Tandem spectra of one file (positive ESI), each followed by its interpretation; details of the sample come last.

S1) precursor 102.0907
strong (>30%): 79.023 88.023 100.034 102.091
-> Best ion formula, uncertain: C5H12NO+. Some main peaks are unassigned, so the spectrum may be mixed. RT = 1.0 min

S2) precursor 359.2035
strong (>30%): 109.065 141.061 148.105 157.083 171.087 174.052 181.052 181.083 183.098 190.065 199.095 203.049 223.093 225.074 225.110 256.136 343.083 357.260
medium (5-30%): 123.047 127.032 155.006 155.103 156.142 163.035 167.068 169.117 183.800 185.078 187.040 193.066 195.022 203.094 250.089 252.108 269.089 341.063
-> Low-mass fragments fit 171.087 C6H11N4O2+, 109.065 C7H9O+. Formula: undetermined. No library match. RT = 1.2 min

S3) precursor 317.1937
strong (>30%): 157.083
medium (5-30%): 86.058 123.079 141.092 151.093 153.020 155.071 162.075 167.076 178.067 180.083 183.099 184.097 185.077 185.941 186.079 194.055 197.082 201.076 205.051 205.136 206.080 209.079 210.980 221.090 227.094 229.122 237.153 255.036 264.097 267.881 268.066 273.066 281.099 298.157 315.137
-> Formula: undetermined. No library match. RT = 1.2 min

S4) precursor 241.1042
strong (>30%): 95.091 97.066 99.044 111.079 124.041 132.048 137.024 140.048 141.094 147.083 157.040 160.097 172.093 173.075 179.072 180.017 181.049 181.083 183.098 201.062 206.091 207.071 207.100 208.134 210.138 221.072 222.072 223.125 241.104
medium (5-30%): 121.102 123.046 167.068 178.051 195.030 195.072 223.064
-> Mass differences fit C2H4O2 to 181.083. Low-mass fragments fit 97.066 C6H9O+. Formula: undetermined. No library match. RT = 1.2 min

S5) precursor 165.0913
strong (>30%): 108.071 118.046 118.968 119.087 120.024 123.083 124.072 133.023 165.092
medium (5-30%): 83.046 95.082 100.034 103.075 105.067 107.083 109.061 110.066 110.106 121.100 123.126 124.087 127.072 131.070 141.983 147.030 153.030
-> Likely formula C10H12O2 ([M+H]+, ion C10H13O2+). Some main peaks are unassigned, so the spectrum may be mixed. RT = 1.2 min

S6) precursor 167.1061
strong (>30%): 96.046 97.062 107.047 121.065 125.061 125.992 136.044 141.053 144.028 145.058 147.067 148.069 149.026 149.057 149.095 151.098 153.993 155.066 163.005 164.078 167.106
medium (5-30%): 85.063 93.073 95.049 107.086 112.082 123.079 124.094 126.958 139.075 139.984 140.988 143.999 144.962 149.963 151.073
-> Best ion formula, uncertain: C10H15O2+. Some main peaks are unassigned, so the spectrum may be mixed. RT = 1.5 min

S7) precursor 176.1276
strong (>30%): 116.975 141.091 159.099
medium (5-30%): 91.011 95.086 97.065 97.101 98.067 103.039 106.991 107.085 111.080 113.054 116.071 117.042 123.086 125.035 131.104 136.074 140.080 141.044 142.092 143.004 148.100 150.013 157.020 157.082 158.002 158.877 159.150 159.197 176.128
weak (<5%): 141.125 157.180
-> Best ion formula, uncertain: C8H18NO3+. RT = 1.9 min

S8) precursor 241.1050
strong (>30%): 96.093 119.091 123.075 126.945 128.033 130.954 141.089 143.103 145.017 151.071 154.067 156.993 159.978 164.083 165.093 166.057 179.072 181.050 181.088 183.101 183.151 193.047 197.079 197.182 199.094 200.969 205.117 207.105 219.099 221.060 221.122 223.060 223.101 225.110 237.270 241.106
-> Best ion formula, uncertain: C10H18NaO5+. Another ion of the same compound would help confirm this. Some main peaks are unassigned, so the spectrum may be mixed. RT = 2.1 min

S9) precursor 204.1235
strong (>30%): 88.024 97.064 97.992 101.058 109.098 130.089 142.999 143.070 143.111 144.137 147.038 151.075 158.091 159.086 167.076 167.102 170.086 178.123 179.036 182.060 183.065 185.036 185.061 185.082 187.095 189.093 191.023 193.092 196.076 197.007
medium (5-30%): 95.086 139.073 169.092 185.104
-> Best ion formula, uncertain: C9H18NO4+. Some main peaks are unassigned, so the spectrum may be mixed. RT = 2.1 min

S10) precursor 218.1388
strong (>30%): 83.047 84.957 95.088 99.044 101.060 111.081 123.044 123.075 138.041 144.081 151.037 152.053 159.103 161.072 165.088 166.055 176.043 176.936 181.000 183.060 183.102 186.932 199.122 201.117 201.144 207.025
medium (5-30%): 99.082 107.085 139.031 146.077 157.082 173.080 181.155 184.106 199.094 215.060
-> The ion is C10H20NO4+. Some main peaks are unassigned, so the spectrum may be mixed. RT = 2.3 min

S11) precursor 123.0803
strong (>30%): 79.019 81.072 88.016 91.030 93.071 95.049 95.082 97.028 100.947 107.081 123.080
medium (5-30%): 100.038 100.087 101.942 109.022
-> Best ion formula, uncertain: C8H11O+. RT = 2.3 min

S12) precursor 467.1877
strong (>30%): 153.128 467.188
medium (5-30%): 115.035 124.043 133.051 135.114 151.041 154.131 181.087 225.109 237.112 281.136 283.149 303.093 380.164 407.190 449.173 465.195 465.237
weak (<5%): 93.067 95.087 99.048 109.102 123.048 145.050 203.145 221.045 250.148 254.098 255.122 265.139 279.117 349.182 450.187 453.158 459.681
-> Best ion formula, uncertain: C21H32NaO10+. Another ion of the same compound would help confirm this. Estimated probability 0.59. RT = 3.0 min.
Assigned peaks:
  145.050 = C6H9O4+
  153.128 = C10H17O+
  221.045 = C11H9O5+
  225.109 = C10H18NaO4+
  237.112 = C13H17O4+
  281.136 = C13H22NaO5+
  467.188 = precursor

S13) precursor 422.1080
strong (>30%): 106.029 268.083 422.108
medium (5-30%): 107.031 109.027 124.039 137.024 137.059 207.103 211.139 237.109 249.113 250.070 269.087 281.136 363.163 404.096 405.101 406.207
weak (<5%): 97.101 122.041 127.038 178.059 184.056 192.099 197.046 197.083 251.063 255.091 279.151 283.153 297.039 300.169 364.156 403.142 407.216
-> Mass differences fit H2O to 404.096. Low-mass fragments fit 97.101 C7H13+. Formula: undetermined. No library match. RT = 3.0 min

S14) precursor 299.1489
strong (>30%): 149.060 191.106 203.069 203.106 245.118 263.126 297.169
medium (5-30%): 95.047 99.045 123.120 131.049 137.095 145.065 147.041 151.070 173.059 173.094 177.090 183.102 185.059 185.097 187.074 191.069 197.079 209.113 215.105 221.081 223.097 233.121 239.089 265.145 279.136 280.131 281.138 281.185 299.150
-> Likely formula C15H22O6 ([M+H]+, ion C15H23O6+). Estimated probability 0.88. RT = 3.1 min.
Assigned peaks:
  99.045 = C5H7O2+
  131.049 = C9H7O+
  137.095 = C9H13O+
  145.065 = C10H9O+
  149.060 = C9H9O2+
  183.102 = C10H15O3+
  185.059 = C12H9O2+
  185.097 = C13H13O+
  191.106 = C12H15O2+
  203.069 = C12H11O3+ (loss of C3H12O3)
  203.106 = C13H15O2+ (loss of C2H8O4)
  221.081 = C12H13O4+ (loss of C3H10O2)
  223.097 = C12H15O4+ (loss of C3H8O2)
  245.118 = C15H17O3+ (loss of 3 H2O)
  280.131 = C15H20O5+•
  281.138 = C15H21O5+ (loss of H2O)
  299.150 = precursor

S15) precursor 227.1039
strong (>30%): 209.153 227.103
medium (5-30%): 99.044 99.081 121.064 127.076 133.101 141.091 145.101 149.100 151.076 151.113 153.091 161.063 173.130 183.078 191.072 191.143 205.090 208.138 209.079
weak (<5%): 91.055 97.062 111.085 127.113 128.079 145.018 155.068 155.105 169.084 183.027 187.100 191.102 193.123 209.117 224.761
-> Low-mass fragments fit 151.076 C9H11O2+, 145.101 C11H13+, 133.101 C10H13+, 127.113 C8H15O+, 127.076 C7H11O2+, 99.081 C6H11O+, 91.055 C7H7+. Formula: undetermined. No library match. RT = 3.1 min

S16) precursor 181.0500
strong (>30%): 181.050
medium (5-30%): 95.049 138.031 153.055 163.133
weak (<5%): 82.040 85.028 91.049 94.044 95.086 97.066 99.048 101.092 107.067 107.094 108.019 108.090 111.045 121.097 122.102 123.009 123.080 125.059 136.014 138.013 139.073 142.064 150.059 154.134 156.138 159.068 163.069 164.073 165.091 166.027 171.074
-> The ion is C9H9O4+. RT = 3.3 min

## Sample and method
Listed for the study as a whole: Homo sapiens, environmental samples
Instrument: maXis
Preparation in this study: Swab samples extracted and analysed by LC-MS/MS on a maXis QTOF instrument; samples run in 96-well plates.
Run details: material: house wall surface
Title: Amazon skin and environmental samples
Tags: Amazon, skin, environment
